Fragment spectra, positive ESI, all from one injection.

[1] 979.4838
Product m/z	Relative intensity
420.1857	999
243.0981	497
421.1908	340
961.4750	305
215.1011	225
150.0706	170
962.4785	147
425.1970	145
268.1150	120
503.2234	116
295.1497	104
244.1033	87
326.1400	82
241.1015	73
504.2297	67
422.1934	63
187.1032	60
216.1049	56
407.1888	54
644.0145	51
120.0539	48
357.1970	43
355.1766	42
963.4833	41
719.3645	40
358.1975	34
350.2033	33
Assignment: Ion formula probably C48H67N8O14+. Retention 133 s.
Peak formulas, by exact mass: 120.0539 = C6H6N3+; 961.4750 = C48H65N8O13+ (H2O lost)

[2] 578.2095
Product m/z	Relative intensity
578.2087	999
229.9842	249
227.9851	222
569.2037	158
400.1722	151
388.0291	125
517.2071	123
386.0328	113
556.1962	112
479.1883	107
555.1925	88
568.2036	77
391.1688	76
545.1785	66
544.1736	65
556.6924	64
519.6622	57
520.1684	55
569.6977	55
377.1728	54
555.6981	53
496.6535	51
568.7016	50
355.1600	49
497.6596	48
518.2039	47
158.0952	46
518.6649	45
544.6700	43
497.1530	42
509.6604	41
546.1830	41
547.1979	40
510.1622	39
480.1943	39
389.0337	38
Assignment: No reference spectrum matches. No formula scored well. Mass differences fit CH4O to 546.1830. Retention 209 s.

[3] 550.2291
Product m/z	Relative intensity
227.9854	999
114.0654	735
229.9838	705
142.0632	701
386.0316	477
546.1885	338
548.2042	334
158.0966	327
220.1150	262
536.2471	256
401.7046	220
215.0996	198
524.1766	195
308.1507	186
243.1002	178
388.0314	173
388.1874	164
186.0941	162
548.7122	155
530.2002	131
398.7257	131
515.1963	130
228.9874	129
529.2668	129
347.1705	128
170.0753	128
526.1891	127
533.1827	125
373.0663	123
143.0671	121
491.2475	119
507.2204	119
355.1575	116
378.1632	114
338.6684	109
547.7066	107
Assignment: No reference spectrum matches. No formula scored well. Mass differences fit HNCO to 507.2204. By mass alone: 158.0966 C11H12N+. Retention 209 s.

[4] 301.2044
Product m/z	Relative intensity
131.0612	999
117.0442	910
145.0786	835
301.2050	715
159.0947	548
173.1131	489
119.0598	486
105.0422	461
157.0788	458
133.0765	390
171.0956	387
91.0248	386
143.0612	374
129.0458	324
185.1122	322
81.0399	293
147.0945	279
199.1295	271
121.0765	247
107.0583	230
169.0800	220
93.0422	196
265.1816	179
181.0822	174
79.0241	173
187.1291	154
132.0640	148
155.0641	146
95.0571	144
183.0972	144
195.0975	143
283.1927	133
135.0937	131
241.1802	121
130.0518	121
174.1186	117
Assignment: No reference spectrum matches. No formula scored well. Mass differences fit H2O to 283.1927, 2 H2O to 265.1816, C2H4O2 to 241.1802. Retention 302 s.

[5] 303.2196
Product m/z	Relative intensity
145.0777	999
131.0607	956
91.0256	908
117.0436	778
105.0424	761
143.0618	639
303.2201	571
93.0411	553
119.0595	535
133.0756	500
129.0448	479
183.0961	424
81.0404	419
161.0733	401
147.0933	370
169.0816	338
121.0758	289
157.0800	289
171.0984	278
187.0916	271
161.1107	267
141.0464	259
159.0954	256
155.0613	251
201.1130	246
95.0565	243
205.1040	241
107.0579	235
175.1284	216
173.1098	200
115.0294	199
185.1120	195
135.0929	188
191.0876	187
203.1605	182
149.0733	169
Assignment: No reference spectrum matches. No formula scored well. Retention 316 s.

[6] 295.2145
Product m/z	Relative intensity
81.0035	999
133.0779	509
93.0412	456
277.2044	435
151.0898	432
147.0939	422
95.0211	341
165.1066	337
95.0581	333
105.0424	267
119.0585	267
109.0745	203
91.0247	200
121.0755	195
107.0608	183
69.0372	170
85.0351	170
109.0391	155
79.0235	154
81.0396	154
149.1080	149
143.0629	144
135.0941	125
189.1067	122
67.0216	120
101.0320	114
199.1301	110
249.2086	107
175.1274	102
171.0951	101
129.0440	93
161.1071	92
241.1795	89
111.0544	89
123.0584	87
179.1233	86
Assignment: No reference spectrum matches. No formula scored well. Mass differences fit H2O to 277.2044, CH2O2 to 249.2086. Retention 326 s.

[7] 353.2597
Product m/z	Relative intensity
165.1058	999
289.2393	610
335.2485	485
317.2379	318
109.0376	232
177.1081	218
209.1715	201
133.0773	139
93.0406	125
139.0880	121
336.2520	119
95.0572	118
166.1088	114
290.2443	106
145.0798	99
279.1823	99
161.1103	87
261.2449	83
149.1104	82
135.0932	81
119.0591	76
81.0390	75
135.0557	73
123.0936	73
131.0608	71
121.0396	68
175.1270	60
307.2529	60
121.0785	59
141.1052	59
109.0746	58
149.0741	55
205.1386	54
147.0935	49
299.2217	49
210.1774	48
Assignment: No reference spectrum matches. No formula scored well. Mass differences fit H2O to 335.2485, 2 H2O to 317.2379. By mass alone: 139.0880 C7H11N2O+. Retention 332 s.

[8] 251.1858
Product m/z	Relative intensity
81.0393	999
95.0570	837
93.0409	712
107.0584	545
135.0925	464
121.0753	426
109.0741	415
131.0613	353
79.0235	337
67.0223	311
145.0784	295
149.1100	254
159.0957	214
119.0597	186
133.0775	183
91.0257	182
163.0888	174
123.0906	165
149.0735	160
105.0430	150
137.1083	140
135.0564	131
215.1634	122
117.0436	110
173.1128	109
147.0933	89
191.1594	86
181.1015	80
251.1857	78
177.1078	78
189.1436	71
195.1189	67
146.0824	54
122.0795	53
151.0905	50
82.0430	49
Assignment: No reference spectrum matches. No formula scored well. Mass differences fit 2 H2O to 215.1634. By mass alone: 137.1083 C8H13N2+. Retention 337 s.

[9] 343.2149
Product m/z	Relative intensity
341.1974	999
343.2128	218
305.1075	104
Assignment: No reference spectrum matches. Candidate ion formulas, none certain: C18H31O6+ (44% of fragment height). Retention 337 s.

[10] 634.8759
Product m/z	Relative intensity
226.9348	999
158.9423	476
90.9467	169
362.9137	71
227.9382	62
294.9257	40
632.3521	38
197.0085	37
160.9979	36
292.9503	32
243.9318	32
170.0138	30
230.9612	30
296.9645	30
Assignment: Reads as inorganic or metal-containing ion. Retention 726 s.

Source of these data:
Source: Cyanobacteria
Mass spectrometer: maXis
This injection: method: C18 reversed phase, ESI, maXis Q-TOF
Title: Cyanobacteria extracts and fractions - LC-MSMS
